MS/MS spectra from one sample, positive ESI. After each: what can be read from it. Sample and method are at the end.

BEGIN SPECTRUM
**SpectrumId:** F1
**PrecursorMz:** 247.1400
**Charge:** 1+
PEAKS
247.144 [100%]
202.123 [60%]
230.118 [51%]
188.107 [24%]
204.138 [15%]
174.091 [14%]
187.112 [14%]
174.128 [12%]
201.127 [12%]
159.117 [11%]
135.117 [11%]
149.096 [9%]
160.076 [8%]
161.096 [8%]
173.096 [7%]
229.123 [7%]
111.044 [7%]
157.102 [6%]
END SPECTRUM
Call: By mass alone: 174.128 C12H16N+, 149.096 C10H13O+, 135.117 C10H15+, 111.044 C6H7O2+. Formula: undetermined. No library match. It comes off at 5.1 min.

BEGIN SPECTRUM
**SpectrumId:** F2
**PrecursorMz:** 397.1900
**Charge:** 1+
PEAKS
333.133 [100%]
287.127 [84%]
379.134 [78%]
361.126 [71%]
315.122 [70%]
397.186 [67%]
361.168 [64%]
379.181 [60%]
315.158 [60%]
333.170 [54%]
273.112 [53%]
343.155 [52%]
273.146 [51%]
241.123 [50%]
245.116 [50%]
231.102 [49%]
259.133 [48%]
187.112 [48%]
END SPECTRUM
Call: Likely calcium adduct ion: CaC16H36NO5Cl+. Confidence 0.58. It comes off at 5.1 min.

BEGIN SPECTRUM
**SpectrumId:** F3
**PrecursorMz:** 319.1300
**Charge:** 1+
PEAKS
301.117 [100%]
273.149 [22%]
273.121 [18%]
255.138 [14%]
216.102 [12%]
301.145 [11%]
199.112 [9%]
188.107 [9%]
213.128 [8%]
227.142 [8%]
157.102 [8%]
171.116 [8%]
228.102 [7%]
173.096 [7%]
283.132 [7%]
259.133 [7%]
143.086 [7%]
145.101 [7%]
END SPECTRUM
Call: Likely calcium adduct ion: CaC13H24N2O3Na+. Confidence 0.63. It comes off at 5.2 min.

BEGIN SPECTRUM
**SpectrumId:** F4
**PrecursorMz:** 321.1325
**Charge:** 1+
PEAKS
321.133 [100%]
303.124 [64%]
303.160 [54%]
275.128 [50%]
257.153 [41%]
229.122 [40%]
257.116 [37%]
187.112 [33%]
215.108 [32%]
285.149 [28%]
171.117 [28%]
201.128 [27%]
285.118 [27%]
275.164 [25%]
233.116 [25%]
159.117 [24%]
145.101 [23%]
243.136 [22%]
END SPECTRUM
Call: C17H21O6+; most likely C17H20O6 as [M+H]+. No structure assigned. Confidence 0.88. It comes off at 5.1 min.
Assigned peaks: 321.133 C17H21O6+ precursor; 275.128 C16H19O4+ (CH2O2 lost); 229.122 C15H17O2+ (C2H4O4 lost); 201.128 C14H17O+; 187.112 C13H15O+; 171.117 C13H15+; 159.117 C12H15+

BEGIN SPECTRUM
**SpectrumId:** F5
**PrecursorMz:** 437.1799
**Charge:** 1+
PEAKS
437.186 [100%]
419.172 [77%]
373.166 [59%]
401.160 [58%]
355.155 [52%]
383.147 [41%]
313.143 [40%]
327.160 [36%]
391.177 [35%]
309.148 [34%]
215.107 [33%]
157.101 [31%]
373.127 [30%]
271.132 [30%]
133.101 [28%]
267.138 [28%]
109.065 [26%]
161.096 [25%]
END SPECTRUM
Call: Losses from the precursor: 2 H2O to 401.160. By mass alone: 157.101 C12H13+, 109.065 C7H9O+. Formula: undetermined. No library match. It comes off at 5.4 min.

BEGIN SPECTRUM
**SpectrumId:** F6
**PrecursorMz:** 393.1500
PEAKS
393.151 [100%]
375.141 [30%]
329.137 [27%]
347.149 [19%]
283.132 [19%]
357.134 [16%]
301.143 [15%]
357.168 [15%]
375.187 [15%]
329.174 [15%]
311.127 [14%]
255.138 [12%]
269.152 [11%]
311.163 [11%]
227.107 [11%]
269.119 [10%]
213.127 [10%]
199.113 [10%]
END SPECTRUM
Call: Likely calcium adduct ion: CaC15H31NO6S+. Confidence 0.52. It comes off at 5.4 min.

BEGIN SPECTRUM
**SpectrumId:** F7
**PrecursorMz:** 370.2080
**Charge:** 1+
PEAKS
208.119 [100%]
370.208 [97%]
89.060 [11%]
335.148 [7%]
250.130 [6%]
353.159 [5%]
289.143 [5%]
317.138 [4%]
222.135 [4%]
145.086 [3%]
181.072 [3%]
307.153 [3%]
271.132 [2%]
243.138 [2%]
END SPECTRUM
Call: By mass alone: 89.060 C4H9O2+. Formula: undetermined. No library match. It comes off at 5.5 min.

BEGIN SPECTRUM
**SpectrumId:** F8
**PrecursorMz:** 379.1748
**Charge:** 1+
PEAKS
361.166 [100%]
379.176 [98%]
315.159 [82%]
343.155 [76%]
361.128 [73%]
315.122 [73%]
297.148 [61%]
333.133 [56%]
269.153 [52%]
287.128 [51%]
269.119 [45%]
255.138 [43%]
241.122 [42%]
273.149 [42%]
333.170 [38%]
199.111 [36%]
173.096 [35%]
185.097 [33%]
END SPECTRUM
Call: Losses from the precursor: 2 H2O to 343.155, CH2O2 to 333.170, C2H6O to 333.133, CH2O2 + H2O to 315.159. Formula: undetermined. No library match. It comes off at 5.1 min.

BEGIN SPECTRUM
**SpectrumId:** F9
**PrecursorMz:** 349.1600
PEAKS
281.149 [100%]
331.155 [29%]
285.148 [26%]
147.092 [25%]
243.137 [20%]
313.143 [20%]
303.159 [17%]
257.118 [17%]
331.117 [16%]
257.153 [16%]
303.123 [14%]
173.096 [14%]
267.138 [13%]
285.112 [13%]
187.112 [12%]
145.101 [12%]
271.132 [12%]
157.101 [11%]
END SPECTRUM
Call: By mass alone: 157.101 C12H13+, 147.092 C9H11N2+. Formula: undetermined. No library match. It comes off at 5.2 min.

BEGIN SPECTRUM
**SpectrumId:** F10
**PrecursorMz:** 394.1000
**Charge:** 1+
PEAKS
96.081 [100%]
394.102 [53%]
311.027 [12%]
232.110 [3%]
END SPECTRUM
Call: By mass alone: 96.081 C6H10N+. Tentative formulas, best first: C19H19F2NO4P+ (score 0.14, explains 84%); C13H21N3O9P+ (score 0.12, explains 84%). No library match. It comes off at 5.5 min.

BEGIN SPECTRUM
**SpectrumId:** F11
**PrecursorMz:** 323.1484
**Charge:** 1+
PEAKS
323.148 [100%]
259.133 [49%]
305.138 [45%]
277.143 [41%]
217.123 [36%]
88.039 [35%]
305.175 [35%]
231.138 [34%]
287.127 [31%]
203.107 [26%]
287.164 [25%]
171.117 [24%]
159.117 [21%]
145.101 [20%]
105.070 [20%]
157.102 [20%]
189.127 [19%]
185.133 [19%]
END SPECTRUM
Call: C17H23O6+; most likely C17H22O6 as [M+H]+. No structure assigned. Confidence 0.90. It comes off at 5.5 min.
Assigned peaks: 323.148 C17H23O6+ precursor; 305.138 C17H21O5+ (H2O lost); 287.127 C17H19O4+ (2 H2O lost); 277.143 C16H21O4+ (CH2O2 lost); 259.133 C16H19O3+ (CH2O2 + H2O lost); 231.138 C15H19O2+ (C2H4O4 lost); 217.123 C14H17O2+; 203.107 C13H15O2+; 189.127 C13H17O+; 185.133 C14H17+; 171.117 C13H15+; 159.117 C12H15+; 157.102 C12H13+; 105.070 C8H9+

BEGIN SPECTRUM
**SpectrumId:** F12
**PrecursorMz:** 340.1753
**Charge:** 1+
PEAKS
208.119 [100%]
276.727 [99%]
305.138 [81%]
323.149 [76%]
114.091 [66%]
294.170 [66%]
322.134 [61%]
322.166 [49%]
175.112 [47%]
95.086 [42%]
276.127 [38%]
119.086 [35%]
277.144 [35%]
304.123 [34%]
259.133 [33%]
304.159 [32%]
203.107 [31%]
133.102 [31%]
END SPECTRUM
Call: Composition C17H26NO6+; not identified further. Confidence 0.99. It comes off at 5.2 min.
Assigned peaks: 323.149 C17H23O6+ (NH3 lost); 322.166 C17H24NO5+ (H2O lost); 305.138 C17H21O5+ (H2O + NH3 lost); 294.170 C16H24NO4+ (CH2O2 lost); 277.144 C16H21O4+ (CH5NO2 lost); 259.133 C16H19O3+ (CH7NO3 lost); 203.107 C13H15O2+; 175.112 C12H15O+; 119.086 C9H11+; 95.086 C7H11+

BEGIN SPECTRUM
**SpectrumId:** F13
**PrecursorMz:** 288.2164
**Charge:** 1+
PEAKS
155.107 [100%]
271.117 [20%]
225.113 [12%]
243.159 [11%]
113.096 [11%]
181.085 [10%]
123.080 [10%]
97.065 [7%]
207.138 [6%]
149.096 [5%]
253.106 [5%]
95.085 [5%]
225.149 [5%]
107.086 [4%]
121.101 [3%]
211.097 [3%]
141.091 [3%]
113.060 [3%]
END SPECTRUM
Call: Losses from the precursor: C2H7N to 243.159. By mass alone: 155.107 C9H15O2+, 113.096 C7H13O+, 97.065 C6H9O+, 95.085 C7H11+. Tentative formulas, best first: C15H30NO4+ (score 0.27, explains 68%). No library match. It comes off at 5.4 min.

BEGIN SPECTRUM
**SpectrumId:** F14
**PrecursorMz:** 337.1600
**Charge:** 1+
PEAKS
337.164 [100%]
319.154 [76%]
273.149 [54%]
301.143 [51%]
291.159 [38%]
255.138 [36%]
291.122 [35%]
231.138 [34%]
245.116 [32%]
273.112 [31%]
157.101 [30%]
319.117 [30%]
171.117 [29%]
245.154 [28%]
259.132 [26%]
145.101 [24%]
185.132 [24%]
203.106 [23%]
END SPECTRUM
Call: Likely calcium adduct ion: CaC13H31NO4S+. Confidence 0.70. It comes off at 5.5 min.

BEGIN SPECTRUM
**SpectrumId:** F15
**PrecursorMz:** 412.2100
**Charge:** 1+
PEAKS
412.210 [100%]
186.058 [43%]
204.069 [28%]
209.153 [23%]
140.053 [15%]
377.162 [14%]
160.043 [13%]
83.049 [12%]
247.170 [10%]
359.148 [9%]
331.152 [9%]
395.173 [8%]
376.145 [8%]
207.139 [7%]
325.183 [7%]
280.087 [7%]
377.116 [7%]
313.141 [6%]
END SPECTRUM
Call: By mass alone: 83.049 C5H7O+. Formula: undetermined. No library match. It comes off at 5.1 min.

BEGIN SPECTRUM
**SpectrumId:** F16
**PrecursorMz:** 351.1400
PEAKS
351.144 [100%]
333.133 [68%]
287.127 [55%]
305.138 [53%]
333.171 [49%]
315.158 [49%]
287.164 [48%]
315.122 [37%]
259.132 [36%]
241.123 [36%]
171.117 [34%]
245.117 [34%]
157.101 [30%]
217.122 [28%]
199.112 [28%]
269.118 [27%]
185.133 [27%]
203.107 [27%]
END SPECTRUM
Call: Likely calcium adduct ion: CaC18H28O2Cl+. Confidence 0.57. It comes off at 5.4 min.

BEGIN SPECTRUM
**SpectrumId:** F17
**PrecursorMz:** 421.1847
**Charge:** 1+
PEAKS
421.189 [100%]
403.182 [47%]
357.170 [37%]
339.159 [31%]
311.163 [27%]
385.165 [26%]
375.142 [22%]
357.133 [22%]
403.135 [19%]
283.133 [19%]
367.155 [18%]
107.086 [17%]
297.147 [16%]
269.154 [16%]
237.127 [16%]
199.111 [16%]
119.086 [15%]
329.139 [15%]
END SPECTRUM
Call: Losses from the precursor: 2 H2O to 385.165, 3 H2O to 367.155, CH2O2 + H2O to 357.170. By mass alone: 119.086 C9H11+, 107.086 C8H11+. Formula: undetermined. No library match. It comes off at 5.3 min.

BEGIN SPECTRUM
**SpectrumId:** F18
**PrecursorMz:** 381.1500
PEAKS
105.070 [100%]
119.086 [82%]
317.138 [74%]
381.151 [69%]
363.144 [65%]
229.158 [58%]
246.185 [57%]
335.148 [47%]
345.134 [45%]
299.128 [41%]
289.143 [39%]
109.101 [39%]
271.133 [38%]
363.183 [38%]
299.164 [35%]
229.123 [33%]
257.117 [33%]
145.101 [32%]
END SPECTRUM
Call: By mass alone: 119.086 C9H11+, 109.101 C8H13+, 105.070 C8H9+. Formula: undetermined. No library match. It comes off at 5.3 min.

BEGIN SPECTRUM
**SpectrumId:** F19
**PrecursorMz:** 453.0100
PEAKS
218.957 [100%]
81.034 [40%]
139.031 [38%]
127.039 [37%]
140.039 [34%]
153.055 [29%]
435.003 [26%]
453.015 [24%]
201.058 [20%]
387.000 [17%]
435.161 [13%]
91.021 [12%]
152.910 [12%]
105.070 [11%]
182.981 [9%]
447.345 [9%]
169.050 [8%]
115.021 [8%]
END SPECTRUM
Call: By mass alone: 153.055 C8H9O3+, 127.039 C6H7O3+, 105.070 C8H9+, 81.034 C5H5O+. Formula: undetermined. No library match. It comes off at 5.4 min.

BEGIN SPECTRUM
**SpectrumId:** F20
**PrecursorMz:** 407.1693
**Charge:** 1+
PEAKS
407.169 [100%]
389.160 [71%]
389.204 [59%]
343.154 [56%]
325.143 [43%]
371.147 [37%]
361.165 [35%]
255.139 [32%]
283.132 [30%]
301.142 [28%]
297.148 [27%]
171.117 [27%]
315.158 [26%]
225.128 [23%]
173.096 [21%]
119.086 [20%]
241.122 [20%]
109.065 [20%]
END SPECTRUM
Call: C21H27O8+; most likely C21H26O8 as [M+H]+. No structure assigned. Confidence 0.83. It comes off at 5.5 min.
Assigned peaks: 407.169 C21H27O8+ precursor; 389.160 C21H25O7+ (H2O lost); 361.165 C20H25O6+ (CH2O2 lost); 343.154 C20H23O5+ (CH2O2 + H2O lost); 325.143 C20H21O4+ (CH6O4 lost); 315.158 C19H23O4+ (C2H4O4 lost); 301.142 C18H21O4+; 297.148 C19H21O3+; 283.132 C18H19O3+; 255.139 C17H19O2+; 241.122 C16H17O2+; 225.128 C16H17O+; 173.096 C12H13O+; 171.117 C13H15+; 119.086 C9H11+; 109.065 C7H9O+

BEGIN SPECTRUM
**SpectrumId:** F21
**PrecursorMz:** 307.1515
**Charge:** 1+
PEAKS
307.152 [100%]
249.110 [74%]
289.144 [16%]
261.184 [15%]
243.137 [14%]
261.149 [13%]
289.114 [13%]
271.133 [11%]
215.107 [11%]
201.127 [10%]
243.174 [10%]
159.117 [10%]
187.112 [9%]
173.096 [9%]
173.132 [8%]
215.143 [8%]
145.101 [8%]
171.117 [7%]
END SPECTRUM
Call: C15H24NaO5+; most likely C15H24O5 as [M+Na]+. No structure assigned. Confidence 0.74. It comes off at 5.4 min.
Assigned peaks: 307.152 C15H24NaO5+ precursor; 249.110 C12H18NaO4+ (C3H6O lost); 215.143 C15H19O+ (H5NaO4 lost); 215.107 C14H15O2+ (CH9NaO3 lost); 201.127 C14H17O+; 187.112 C13H15O+; 173.132 C13H17+; 173.096 C12H13O+; 171.117 C13H15+; 159.117 C12H15+

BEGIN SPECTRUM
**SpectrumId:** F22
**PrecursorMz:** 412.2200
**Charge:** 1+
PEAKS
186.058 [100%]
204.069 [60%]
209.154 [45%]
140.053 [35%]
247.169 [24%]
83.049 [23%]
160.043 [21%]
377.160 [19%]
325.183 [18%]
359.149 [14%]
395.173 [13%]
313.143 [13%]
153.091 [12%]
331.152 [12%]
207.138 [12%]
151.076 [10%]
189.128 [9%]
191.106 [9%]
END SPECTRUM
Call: By mass alone: 153.091 C9H13O2+, 83.049 C5H7O+. Formula: undetermined. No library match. It comes off at 5.3 min.

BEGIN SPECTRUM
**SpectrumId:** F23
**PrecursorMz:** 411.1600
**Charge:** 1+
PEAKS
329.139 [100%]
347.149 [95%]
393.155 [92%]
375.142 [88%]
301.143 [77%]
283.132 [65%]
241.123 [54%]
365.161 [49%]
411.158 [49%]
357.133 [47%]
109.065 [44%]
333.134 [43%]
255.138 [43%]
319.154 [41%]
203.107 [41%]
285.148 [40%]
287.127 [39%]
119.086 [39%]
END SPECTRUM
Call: Likely metal adduct ion. Confidence 0.66. It comes off at 5.2 min.

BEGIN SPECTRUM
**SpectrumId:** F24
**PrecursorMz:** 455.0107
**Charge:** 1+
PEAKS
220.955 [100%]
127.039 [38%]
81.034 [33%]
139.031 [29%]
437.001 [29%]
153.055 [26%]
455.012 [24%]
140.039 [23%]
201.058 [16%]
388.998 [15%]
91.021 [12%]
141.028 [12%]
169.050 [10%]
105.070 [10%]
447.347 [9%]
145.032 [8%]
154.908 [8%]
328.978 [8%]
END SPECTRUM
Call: Losses from the precursor: H2O to 437.001. By mass alone: 153.055 C8H9O3+, 127.039 C6H7O3+, 105.070 C8H9+, 81.034 C5H5O+. Formula: undetermined. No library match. It comes off at 5.4 min.

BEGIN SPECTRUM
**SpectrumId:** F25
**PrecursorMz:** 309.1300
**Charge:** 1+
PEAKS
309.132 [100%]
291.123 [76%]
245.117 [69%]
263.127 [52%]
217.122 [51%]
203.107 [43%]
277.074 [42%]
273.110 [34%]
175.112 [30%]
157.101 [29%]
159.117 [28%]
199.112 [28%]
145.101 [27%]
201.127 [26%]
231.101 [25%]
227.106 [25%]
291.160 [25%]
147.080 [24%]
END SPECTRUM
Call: Best ion formula, uncertain: C16H21O6+. Confidence 0.80. It comes off at 5.1 min.
Assigned peaks: 309.132 C16H21O6+ precursor; 291.123 C16H19O5+ (H2O lost); 245.117 C15H17O3+ (CH2O2 + H2O lost); 231.101 C14H15O3+ (C2H6O3 lost); 227.106 C15H15O2+ (CH6O4 lost); 217.122 C14H17O2+ (C2H4O4 lost); 203.107 C13H15O2+; 201.127 C14H17O+; 199.112 C14H15O+; 175.112 C12H15O+; 159.117 C12H15+; 157.101 C12H13+; 147.080 C10H11O+

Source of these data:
Source given for the study: environmental samples
Mass spectrometer: Q Exactive
Material: seawater dissolved organic matter
Extract: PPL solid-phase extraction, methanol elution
Latitude and longitude as deposited: 34.85 N, 121.59 W
Method: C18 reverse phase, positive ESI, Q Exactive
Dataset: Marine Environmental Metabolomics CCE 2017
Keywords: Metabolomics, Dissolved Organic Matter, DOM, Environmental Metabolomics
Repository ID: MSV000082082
